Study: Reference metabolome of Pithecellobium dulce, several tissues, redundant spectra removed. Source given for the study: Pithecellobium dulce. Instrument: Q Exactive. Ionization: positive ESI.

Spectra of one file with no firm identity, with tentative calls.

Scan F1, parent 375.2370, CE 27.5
213.185 368 C13H25O2+
195.174 180 C13H23O+
177.163 999 C13H21+
123.117 192 C9H15+
121.101 507 C9H13+
107.086 330 C8H11+
99.081 211 C6H11O+
95.086 361 C7H11+
93.070 159 C7H9+
81.070 447 C6H9+
Assignment: [M+H]+ of C19H34O7; a weak lead is Tsangane L 3-glucoside, CC1=C(CCC(C)O)C(C)(C)CC(OC2OC(CO)C(O)C(O)C2O)C1 or something close to it. Class: Prenol lipids.
Structure candidates for C19H34O7 [M+H]+, most likely first: Tsangane L 3-glucoside, CC1=C(CCC(C)O)C(C)(C)CC(OC2OC(CO)C(O)C(O)C2O)C1, p=31%; CC1=C(CCC(C)OC2OC(CO)C(O)C(O)C2O)C(C)(C)CC(O)C1, p=12%; other, p=57%

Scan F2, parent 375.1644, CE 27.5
253.143 603 C14H21O4+
235.132 999 C14H19O3+
217.122 862 C14H17O2+
147.117 461 C11H15+
121.065 582 C8H9O+
107.086 346 C8H11+
105.070 354 C8H9+
95.086 351 C7H11+
93.070 559 C7H9+
81.070 394 C6H9+
Assignment: [M+H]+ of C17H26O9; a weak lead is CC(CC=CCC(C)C(CC(=O)O)OC(=O)CC(=O)O)C(O)CC(=O)O or something close to it.
Structure candidates for C17H26O9 [M+H]+, most likely first: CC(CC=CCC(C)C(CC(=O)O)OC(=O)CC(=O)O)C(O)CC(=O)O, p=65%; CC(O)(O)C1CC(=O)C(CCCCCCC(=O)OCC(=O)O)C1C(=O)O, p=3%; other, p=32%

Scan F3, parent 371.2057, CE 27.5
191.143 436 C13H19O+
149.096 999 C10H13O+
147.044 284 C9H7O2+
137.059 93 C8H9O2+
121.101 168 C9H13+
119.049 74 C8H7O+
105.070 88 C8H9+
93.070 56 C7H9+
91.054 56 C7H7+
79.055 50 C6H7+
Assignment: Ion C19H31O7+, likely [M+H]+ of C19H30O7; structure open.

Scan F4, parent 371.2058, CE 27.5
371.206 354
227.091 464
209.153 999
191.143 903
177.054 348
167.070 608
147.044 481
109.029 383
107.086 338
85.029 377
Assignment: Losses from the precursor: C6H10O5 to 209.153, C6H12O6 to 191.143. Fragments with one fitting formula: 109.029 C6H5O2+, 107.086 C8H11+, 85.029 C4H5O2+.

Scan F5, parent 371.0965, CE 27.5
209.153 363
191.143 207
167.070 143 C9H11O3+
149.132 112
147.044 999 C9H7O2+
133.101 112 C10H13+
119.049 284 C8H7O+
107.086 102 C8H11+
91.054 172 C7H7+
85.029 163 C4H5O2+
Assignment: Best ion formula, uncertain: C16H19O10+.

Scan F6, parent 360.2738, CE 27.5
275.200 772 C18H27O2+ (loss of CH11NO3)
173.117 887 C9H17O3+
121.101 773 C9H13+
107.086 710 C8H11+
93.070 731 C7H9+
79.055 927 C6H7+
71.050 900 C4H7O+
69.071 936 C5H9+
67.055 999 C5H7+
55.055 692 C4H7+
Assignment: Ion C19H38NO5+, likely [M+NH4]+ of C19H34O5; structure open.

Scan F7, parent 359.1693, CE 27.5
197.117 999 C11H17O3+
179.106 336 C11H15O2+
161.096 91 C11H13O+
135.117 199 C10H15+
133.101 180 C10H13+
107.086 194 C8H11+
105.070 63 C8H9+
97.029 57 C5H5O2+
93.070 72 C7H9+
85.029 243 C4H5O2+
Assignment: [M+H]+ of C17H26O8; a weak lead is CC1(C)CC(OC2OC(CO)C(O)C(O)C2O)CC2(C)OC(=O)C=C12 or something close to it. Class: Organooxygen compounds.
Structure candidates for C17H26O8 [M+H]+, most likely first: CC1(C)CC(OC2OC(CO)C(O)C(O)C2O)CC2(C)OC(=O)C=C12, p=61%; other, p=39%

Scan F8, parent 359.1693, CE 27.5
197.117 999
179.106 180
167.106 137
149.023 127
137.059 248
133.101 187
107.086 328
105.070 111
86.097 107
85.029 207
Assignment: Losses from the precursor: C6H10O5 to 197.117, C6H12O6 to 179.106. Fragments with one fitting formula: 133.101 C10H13+, 107.086 C8H11+, 105.070 C8H9+, 86.097 C5H12N+, 85.029 C4H5O2+.

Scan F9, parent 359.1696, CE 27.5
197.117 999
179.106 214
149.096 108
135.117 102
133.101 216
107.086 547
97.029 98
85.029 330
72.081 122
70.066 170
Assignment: Losses from the precursor: C6H10O5 to 197.117, C6H12O6 to 179.106. Fragments with one fitting formula: 149.096 C10H13O+, 135.117 C10H15+, 133.101 C10H13+, 107.086 C8H11+, 97.029 C5H5O2+, 85.029 C4H5O2+, 72.081 C4H10N+.

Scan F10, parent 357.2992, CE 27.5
339.289 762 C21H39O3+ (loss of H2O)
265.252 999 C18H33O+ (loss of C3H8O3)
247.242 788 C18H31+
121.101 859 C9H13+
95.086 796 C7H11+
83.086 678 C6H11+
81.070 854 C6H9+
69.071 949 C5H9+
67.055 717 C5H7+
55.055 694 C4H7+
Assignment: Tentatively the lipid MG 18:1 (C21H40O4, [M+H]+).

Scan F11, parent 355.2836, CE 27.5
337.273 403 C21H37O3+ (loss of H2O)
263.237 582 C18H31O+ (loss of C3H8O3)
245.226 479 C18H29+
109.101 400 C8H13+
95.086 855 C7H11+
93.070 249 C7H9+
81.070 999 C6H9+
69.071 323 C5H9+
67.055 769 C5H7+
55.055 280 C4H7+
Assignment: Ion C21H39O4+, likely [M+H]+ of C21H38O4; structure open.

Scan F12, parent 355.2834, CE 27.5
337.273 454 C21H37O3+ (loss of H2O)
263.237 639 C18H31O+ (loss of C3H8O3)
245.226 527 C18H29+
109.101 465 C8H13+
95.086 853 C7H11+
93.070 300 C7H9+
81.070 999 C6H9+
69.071 408 C5H9+
67.055 904 C5H7+
55.055 311 C4H7+
Assignment: Ion C21H39O4+, likely [M+H]+ of C21H38O4; structure open.

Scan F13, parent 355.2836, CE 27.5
337.273 577 C21H37O3+ (loss of H2O)
263.237 764 C18H31O+ (loss of C3H8O3)
245.226 676 C18H29+
121.101 268 C9H13+
109.101 445 C8H13+
95.086 843 C7H11+
83.086 322 C6H11+
81.070 999 C6H9+
69.071 359 C5H9+
67.055 799 C5H7+
Assignment: Ion C21H39O4+, likely [M+H]+ of C21H38O4; structure open.

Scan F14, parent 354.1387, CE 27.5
222.097 156 C8H16NO6+
204.086 947 C8H14NO5+
186.076 133 C8H12NO4+
168.065 169 C8H10NO3+
144.065 91 C6H10NO3+
138.055 475 C7H8NO2+
126.055 999 C6H8NO2+
84.045 719 C4H6NO+
73.029 310 C3H5O2+
61.029 71 C2H5O2+
Assignment: [M+H]+ of C13H23NO10; a weak lead is CC(=O)NC1C(O)OC(CO)C(OC2OC(CO)C(O)C2O)C1O or something close to it. Class: Organooxygen compounds.
Structure candidates for C13H23NO10 [M+H]+, most likely first: CC(=O)NC1C(O)OC(COC2OCC(O)C(O)C2O)C(O)C1O (in silico), p=8%; CC(=O)NC1C(O)OC(CO)C(OC2OC(CO)C(O)C2O)C1O, p=7%; other, p=85%

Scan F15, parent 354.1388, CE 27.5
222.097 140 C8H16NO6+
204.086 963 C8H14NO5+
186.075 137 C8H12NO4+
168.065 170 C8H10NO3+
154.123 101 C9H16NO+
144.065 112 C6H10NO3+
138.055 424 C7H8NO2+
126.055 999 C6H8NO2+
84.045 695 C4H6NO+
73.029 307 C3H5O2+
Assignment: [M+H]+ of C13H23NO10; a weak lead is CC(=O)NC1C(O)OC(CO)C(OC2OC(CO)C(O)C2O)C1O or something close to it. Class: Organooxygen compounds.
Structure candidates for C13H23NO10 [M+H]+, most likely first: CC(=O)NC1C(O)OC(COC2OCC(O)C(O)C2O)C(O)C1O (in silico), p=8%; CC(=O)NC1C(O)OC(CO)C(OC2OC(CO)C(O)C2O)C1O, p=7%; other, p=85%

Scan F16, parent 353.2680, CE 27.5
353.267 304 precursor
261.221 999 C18H29O+ (loss of C3H8O3)
121.101 286 C9H13+
109.101 393 C8H13+
107.086 323 C8H11+
95.086 733 C7H11+
93.070 477 C7H9+
81.070 917 C6H9+
79.055 346 C6H7+
67.055 860 C5H7+
Assignment: Tentatively the lipid MG 18:3 (C21H36O4, [M+H]+).

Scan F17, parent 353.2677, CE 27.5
353.268 398 precursor
261.221 990 C18H29O+ (loss of C3H8O3)
121.101 350 C9H13+
109.101 374 C8H13+
107.086 430 C8H11+
95.086 850 C7H11+
93.070 628 C7H9+
81.070 991 C6H9+
79.055 443 C6H7+
67.055 999 C5H7+
Assignment: Tentatively the lipid MG 18:3 (C21H36O4, [M+H]+).

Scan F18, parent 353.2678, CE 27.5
353.268 377 precursor
261.221 999 C18H29O+ (loss of C3H8O3)
121.101 290 C9H13+
109.101 322 C8H13+
107.086 321 C8H11+
95.086 558 C7H11+
93.070 505 C7H9+
81.070 778 C6H9+
79.055 383 C6H7+
67.055 744 C5H7+
Assignment: Tentatively the lipid MG 18:3 (C21H36O4, [M+H]+).

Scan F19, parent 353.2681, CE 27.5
353.267 369 precursor
261.221 967 C18H29O+ (loss of C3H8O3)
121.101 317 C9H13+
109.101 344 C8H13+
107.086 341 C8H11+
95.086 650 C7H11+
93.070 520 C7H9+
81.070 999 C6H9+
79.055 312 C6H7+
67.055 812 C5H7+
Assignment: Tentatively the lipid MG 18:3 (C21H36O4, [M+H]+).

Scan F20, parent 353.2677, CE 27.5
353.268 400 precursor
261.221 999 C18H29O+ (loss of C3H8O3)
121.101 288 C9H13+
109.101 398 C8H13+
107.086 290 C8H11+
95.086 712 C7H11+
93.070 523 C7H9+
81.070 852 C6H9+
79.055 351 C6H7+
67.055 952 C5H7+
Assignment: Tentatively the lipid MG 18:3 (C21H36O4, [M+H]+).

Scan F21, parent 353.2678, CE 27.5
353.268 320 precursor
261.221 999 C18H29O+ (loss of C3H8O3)
121.101 336 C9H13+
109.101 359 C8H13+
107.086 415 C8H11+
95.086 744 C7H11+
93.070 601 C7H9+
81.070 992 C6H9+
79.055 416 C6H7+
67.055 961 C5H7+
Assignment: Tentatively the lipid MG 18:3 (C21H36O4, [M+H]+).

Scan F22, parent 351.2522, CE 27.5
351.253 955 precursor
259.205 999 C18H27O+ (loss of C3H8O3)
147.117 460 C11H15+
137.060 532 C8H9O2+
133.101 478 C10H13+
107.086 493 C8H11+
105.070 550 C8H9+
93.070 872 C7H9+
81.070 619 C6H9+
79.055 559 C6H7+
Assignment: Ion C21H35O4+, likely [M+H]+ of C21H34O4; structure open.

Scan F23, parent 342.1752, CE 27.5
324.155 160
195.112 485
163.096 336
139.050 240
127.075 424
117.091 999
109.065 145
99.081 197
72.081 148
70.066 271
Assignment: Fragments with one fitting formula: 139.050 C6H7N2O2+, 127.075 C7H11O2+, 117.091 C6H13O2+, 109.065 C7H9O+, 99.081 C6H11O+, 72.081 C4H10N+, 70.066 C4H8N+.

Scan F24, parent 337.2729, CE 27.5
337.273 999 precursor
109.101 137 C8H13+
95.086 392 C7H11+
93.070 120 C7H9+
81.070 505 C6H9+
79.055 128 C6H7+
69.071 320 C5H9+
67.055 516 C5H7+
57.034 171 C3H5O+
55.055 251 C4H7+
Assignment: Likely the lipid MG 18:2 (C21H38O4, [M+H-H2O]+).

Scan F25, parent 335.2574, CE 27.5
335.257 999 precursor
121.101 134 C9H13+
109.101 177 C8H13+
107.086 151 C8H11+
95.086 408 C7H11+
93.070 305 C7H9+
81.070 523 C6H9+
79.055 243 C6H7+
67.055 553 C5H7+
55.055 131 C4H7+
Assignment: Tentatively the lipid MG 18:3 (C21H36O4, [M+H-H2O]+).

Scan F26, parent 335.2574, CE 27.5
335.258 999 precursor
109.101 173 C8H13+
107.086 172 C8H11+
95.086 435 C7H11+
93.070 335 C7H9+
81.070 534 C6H9+
79.055 295 C6H7+
67.055 584 C5H7+
57.034 172 C3H5O+
55.055 140 C4H7+
Assignment: Tentatively the lipid MG 18:3 (C21H36O4, [M+H-H2O]+).

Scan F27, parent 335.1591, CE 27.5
189.040 59
182.081 827 C9H12NO3+
165.074 39
164.070 999 C9H10NO2+
136.076 579 C8H10NO+
124.076 74 C7H10NO+
122.060 119 C7H8NO+
94.066 39
84.081 106 C5H10N+
67.055 52 C5H7+
Assignment: Best ion formula, uncertain: C17H23N2O5+. The call may need more than this one scan.
Structure candidates for C17H22N2O5 [M+H]+, most likely first: COC(=O)C(Cc1ccccc1)NC(=O)N1CCCC1C(=O)OC, p=14%; other, p=86%

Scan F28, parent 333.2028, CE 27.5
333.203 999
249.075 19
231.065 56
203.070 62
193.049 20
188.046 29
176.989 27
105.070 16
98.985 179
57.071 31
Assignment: Best ion formula, uncertain: C18H30NaO4+.

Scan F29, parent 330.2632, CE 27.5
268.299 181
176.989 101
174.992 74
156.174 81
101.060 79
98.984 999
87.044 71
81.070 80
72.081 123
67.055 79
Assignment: Ion C18H36NO4+, likely [M+NH4]+ of C18H32O4; structure open. Some main peaks are unassigned, so the spectrum may be mixed.

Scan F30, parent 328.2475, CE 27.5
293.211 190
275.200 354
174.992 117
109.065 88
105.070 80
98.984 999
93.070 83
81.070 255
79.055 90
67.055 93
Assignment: Ion C18H34NO4+, likely [M+NH4]+ of C18H30O4; structure open. Some main peaks are unassigned, so the spectrum may be mixed.

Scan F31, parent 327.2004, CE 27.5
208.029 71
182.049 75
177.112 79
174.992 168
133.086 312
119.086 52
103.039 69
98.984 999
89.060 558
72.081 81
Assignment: The ion is C14H31O8+. Some main peaks are unassigned, so the spectrum may be mixed.

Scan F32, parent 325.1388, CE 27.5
325.139 357 precursor
307.128 337 C15H19N2O5+ (loss of H2O)
191.081 999 C10H11N2O2+ (*n1c(=O)c(=O)[nH]c2cc(C)c(C)cc21)
178.058 136
177.054 77 C10H9O3+
173.071 103 C10H9N2O+
147.091 79 C9H11N2+
146.032 68
81.034 154 C5H5O+
69.034 152 C4H5O+
Assignment: [M+H]+ of C15H20N2O6, probably Quinoxalinedione + 2Methyl +, Cc1cc2[nH]c(=O)c(=O)n(CC(O)C(O)C(O)CO)c2cc1C. Class: Diazanaphthalenes.
Structure candidates for C15H20N2O6 [M+H]+, most likely first: Quinoxalinedione + 2Methyl +, Cc1cc2[nH]c(=O)c(=O)n(CC(O)C(O)C(O)CO)c2cc1C, p=81%; other, p=19%

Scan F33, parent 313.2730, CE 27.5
313.273 999 precursor
95.086 151 C7H11+
85.102 153 C6H13+
83.086 89 C6H11+
81.070 119 C6H9+
71.086 292 C5H11+
69.071 78 C5H9+
67.055 84 C5H7+
57.071 460 C4H9+
57.034 155 C3H5O+
Assignment: Likely the lipid MG 16:0 (C19H38O4, [M+H-H2O]+).

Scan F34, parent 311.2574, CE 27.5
311.258 999 precursor
111.117 82 C8H15+
97.102 263 C7H13+
83.086 353 C6H11+
81.070 72 C6H9+
71.086 99 C5H11+
69.071 430 C5H9+
57.071 185 C4H9+
57.034 146 C3H5O+
55.055 387 C4H7+
Assignment: Tentatively the lipid MG 16:1 (C19H36O4, [M+H-H2O]+).
